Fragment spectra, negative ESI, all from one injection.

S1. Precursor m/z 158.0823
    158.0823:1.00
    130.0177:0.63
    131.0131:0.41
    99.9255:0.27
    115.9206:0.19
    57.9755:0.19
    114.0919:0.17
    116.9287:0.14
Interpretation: Reads as inorganic or metal-containing ion. This scan alone may not settle the call. Elutes at 167 s. Collision energy 57.

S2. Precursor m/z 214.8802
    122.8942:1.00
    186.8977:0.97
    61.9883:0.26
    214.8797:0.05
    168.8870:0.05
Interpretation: Reads as inorganic or metal-containing ion. Elutes at 163 s. Collision energy 57.

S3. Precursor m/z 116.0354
    99.9259:1.00
    73.0295:0.82 [C3H5O2- loss of HNCO]
    98.0246:0.43 [C4H4NO2- loss of H2O]
    72.0456:0.34 [C3H6NO- loss of CO2]
    116.0355:0.22 [C4H6NO3- (precursor)]
    89.0147:0.15
    99.0088:0.15 [C4H3O3- loss of NH3]
    51.0549:0.06
Interpretation: Ion formula C4H6NO3-; adduct and structure open. The spectrum may be mixed. Elutes at 166 s. Collision energy 57.

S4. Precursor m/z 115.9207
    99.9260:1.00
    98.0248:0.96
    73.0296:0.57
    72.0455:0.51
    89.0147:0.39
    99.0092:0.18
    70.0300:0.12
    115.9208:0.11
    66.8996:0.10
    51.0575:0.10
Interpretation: Unknown. The spectrum may be mixed. Elutes at 167 s. Collision energy 57.

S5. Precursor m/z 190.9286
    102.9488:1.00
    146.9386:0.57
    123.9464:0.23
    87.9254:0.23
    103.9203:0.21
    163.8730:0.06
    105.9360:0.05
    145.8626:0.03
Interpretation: Reads as inorganic or metal-containing ion. Elutes at 167 s. Collision energy 57.

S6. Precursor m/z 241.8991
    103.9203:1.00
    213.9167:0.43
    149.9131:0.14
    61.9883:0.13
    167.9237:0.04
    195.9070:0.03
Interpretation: Reads as inorganic or metal-containing ion. Elutes at 164 s. Collision energy 57.

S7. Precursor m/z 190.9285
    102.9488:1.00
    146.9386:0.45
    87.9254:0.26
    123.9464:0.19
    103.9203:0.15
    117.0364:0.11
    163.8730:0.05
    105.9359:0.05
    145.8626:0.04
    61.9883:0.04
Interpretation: Reads as inorganic or metal-containing ion. Elutes at 162 s. Collision energy 57.

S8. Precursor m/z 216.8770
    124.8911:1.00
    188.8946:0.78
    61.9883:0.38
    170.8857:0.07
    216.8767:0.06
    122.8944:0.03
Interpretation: Reads as inorganic or metal-containing ion. Elutes at 166 s. Collision energy 57.

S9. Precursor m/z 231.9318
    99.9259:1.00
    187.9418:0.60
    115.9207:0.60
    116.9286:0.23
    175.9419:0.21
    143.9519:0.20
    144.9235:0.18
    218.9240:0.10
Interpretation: Reads as inorganic or metal-containing ion. Elutes at 163 s. Collision energy 57.

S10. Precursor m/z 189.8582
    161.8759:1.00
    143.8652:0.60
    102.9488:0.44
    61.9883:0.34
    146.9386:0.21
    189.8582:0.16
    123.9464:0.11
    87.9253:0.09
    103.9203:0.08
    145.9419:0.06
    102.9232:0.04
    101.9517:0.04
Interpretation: Reads as inorganic or metal-containing ion. Elutes at 164 s. Collision energy 57.

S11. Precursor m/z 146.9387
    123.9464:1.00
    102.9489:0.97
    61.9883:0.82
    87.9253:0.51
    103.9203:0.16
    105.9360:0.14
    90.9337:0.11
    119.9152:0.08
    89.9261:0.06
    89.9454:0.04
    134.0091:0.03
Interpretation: Reads as inorganic or metal-containing ion. Elutes at 164 s. Collision energy 57.

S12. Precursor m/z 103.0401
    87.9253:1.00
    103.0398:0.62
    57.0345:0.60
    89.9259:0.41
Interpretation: Ion formula C4H7O3-; adduct and structure open. Much of the strong signal is not assigned to this ion. The spectrum may be mixed. Elutes at 162 s. Collision energy 57.

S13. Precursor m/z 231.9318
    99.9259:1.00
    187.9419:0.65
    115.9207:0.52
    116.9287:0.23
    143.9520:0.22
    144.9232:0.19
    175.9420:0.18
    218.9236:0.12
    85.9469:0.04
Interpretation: Reads as inorganic or metal-containing ion. Elutes at 168 s. Collision energy 57.

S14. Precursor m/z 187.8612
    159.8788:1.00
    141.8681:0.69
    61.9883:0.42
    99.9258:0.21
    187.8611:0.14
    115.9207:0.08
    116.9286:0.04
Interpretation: Reads as inorganic or metal-containing ion. Elutes at 164 s. Collision energy 57.

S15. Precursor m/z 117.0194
    73.0295:1.00 [C3H5O2- loss of CO2]
    99.9258:0.66
    117.0195:0.21 [C4H5O4- (precursor)]
    99.0087:0.08 [C4H3O3- loss of H2O]
Interpretation: [M-H]- of C4H6O4, probably Succinic acid, O=C(O)CCC(=O)O. Elutes at 165 s. Collision energy 57.
Candidates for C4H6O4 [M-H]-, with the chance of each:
- Succinic acid, O=C(O)CCC(=O)O, p=0.75
- something else, p=0.25

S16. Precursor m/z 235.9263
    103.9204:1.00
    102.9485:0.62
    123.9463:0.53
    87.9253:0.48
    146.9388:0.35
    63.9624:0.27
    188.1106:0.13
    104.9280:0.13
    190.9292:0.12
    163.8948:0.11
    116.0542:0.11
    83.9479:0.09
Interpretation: Reads as inorganic or metal-containing ion. Elutes at 165 s. Collision energy 57.

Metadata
Organism listed for the study: Eggerthella lenta
Mass spectrometer: Thermo Q Exactive HF hybrid Orbitrap
Sample: strain: c; time point: TP3; chromatography: HILIC; ACQUITY UPLC BEH Amide (150 x 2.1mm,1.7um); time: 44; sample: HR_c_TP3i_1; material: Bacterial culture supernatant
Project: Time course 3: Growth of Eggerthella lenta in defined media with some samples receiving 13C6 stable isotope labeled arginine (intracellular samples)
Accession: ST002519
